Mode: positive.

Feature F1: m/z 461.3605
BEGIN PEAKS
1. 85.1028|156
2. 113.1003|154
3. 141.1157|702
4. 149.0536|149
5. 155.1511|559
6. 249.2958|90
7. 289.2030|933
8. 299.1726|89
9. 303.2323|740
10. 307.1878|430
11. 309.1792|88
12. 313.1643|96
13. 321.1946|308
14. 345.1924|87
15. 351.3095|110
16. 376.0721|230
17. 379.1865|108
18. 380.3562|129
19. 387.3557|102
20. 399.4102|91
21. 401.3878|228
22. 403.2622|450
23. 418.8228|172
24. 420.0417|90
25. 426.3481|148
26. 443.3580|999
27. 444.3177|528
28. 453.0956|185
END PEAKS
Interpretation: Best ion formula, uncertain: C29H49O4+. Some main peaks are unassigned, so the spectrum may be mixed. RT 87.3 min.

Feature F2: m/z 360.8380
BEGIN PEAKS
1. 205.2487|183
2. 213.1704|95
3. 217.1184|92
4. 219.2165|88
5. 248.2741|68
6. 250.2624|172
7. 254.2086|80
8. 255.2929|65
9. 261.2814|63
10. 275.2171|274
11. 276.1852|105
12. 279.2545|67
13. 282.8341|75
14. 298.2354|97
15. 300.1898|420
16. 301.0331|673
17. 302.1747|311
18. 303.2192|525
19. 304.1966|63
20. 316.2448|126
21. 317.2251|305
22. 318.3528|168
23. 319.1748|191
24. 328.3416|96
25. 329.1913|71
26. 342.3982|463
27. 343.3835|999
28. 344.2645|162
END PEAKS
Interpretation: Likely inorganic or metal-containing ion. A better scan would help confirm this. RT 88.9 min.

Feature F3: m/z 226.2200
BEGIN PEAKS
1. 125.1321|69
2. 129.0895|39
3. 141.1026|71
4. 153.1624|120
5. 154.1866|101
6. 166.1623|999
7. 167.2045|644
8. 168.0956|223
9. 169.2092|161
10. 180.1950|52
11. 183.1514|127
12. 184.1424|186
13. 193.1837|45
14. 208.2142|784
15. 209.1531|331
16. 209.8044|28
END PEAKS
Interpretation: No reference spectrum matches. No formula scored well. RT 88.6 min.

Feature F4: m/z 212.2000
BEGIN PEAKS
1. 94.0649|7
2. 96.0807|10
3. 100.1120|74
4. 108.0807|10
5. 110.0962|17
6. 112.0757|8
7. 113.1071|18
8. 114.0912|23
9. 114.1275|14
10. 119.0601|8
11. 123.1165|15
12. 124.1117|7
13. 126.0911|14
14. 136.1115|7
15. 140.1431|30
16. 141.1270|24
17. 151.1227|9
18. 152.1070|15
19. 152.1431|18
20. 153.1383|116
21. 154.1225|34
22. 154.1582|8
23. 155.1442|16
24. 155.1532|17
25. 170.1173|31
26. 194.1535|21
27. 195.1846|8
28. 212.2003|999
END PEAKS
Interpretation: Best ion formula, uncertain: C13H26NO+. RT 86.5 min.
Peak formulas, by exact mass: 94.0649 = C6H8N+ | 96.0807 = C6H10N+ | 100.1120 = C6H14N+ | 108.0807 = C7H10N+ | 110.0962 = C7H12N+ | 112.0757 = C6H10NO+ | 114.0912 = C6H12NO+ (C7H14 lost) | 114.1275 = C7H16N+ (C6H10O lost) | 123.1165 = C9H15+ (C4H11NO lost) | 124.1117 = C8H14N+ (C5H12O lost) | 126.0911 = C7H12NO+ (C6H14 lost) | 140.1431 = C9H18N+ (C4H8O lost) | 141.1270 = C9H17O+ (C4H9N lost) | 152.1431 = C10H18N+ (C3H8O lost) | 154.1225 = C9H16NO+ (C4H10 lost) | 154.1582 = C10H20N+ (C3H6O lost) | 212.2003 = C13H26NO+ precursor

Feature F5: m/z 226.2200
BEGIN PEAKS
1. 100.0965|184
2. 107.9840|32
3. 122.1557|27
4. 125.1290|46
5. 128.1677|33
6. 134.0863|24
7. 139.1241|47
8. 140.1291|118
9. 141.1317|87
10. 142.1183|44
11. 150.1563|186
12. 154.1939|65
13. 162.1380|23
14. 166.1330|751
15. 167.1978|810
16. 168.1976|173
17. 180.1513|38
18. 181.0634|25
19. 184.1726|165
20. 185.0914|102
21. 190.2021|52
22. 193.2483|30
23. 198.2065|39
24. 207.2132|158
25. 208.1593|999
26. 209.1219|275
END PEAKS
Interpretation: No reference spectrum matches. No formula scored well. Losses from the precursor: C3H6 to 184.1726. RT 86.4 min.

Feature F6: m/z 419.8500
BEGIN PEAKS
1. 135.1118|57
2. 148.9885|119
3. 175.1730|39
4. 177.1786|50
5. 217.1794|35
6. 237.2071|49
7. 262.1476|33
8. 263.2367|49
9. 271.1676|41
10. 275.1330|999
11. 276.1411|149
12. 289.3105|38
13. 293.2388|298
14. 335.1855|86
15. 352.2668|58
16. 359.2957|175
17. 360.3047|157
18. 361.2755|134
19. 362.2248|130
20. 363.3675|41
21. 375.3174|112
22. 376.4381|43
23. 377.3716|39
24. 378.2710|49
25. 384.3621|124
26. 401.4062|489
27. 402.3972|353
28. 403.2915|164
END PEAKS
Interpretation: Likely inorganic or metal-containing ion. A better scan would help confirm this. RT 88.9 min.

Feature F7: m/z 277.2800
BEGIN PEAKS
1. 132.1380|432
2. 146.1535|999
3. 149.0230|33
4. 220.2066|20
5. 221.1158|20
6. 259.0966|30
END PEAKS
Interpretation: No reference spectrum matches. No formula scored well. RT 87.1 min.

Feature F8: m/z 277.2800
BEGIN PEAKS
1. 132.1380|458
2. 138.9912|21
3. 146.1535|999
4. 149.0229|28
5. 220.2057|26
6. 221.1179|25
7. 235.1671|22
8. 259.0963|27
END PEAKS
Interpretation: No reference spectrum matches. No formula scored well. RT 88.2 min.

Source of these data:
Organism or sample type: Homo sapiens
Mass spectrometer: LTQ Orbitrap Velos
Run details: time: 0 h; method: lipidomics, positive mode, LTQ Orbitrap Velos, HSS T3 column; treatment: icMERS-CoV infection; extract: MPLEx chloroform/methanol, organic phase; material: primary human airway epithelial cells
Data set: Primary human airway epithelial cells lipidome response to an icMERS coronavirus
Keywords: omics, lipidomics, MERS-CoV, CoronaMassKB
